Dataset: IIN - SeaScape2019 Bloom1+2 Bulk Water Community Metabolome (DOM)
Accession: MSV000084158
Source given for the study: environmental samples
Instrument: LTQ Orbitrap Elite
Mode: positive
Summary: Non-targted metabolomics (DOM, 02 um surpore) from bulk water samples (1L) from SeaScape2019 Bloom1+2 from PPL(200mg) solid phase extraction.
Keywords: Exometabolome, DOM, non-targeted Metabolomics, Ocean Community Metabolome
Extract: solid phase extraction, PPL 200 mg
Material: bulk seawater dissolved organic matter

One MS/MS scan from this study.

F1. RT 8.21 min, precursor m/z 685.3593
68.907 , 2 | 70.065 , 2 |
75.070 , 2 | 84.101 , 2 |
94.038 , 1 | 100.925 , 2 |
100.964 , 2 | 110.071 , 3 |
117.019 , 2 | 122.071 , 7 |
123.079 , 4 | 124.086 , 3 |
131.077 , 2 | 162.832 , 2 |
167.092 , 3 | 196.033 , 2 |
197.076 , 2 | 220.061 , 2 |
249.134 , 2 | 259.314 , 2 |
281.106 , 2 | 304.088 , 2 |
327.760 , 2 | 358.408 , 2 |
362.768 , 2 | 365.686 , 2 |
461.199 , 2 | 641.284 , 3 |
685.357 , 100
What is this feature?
Low-mass fragments fit 167.092 C7H11N4O+, 124.086 C6H10N3+, 122.071 C6H8N3+, 110.071 C5H8N3+, 70.065 C4H8N+.
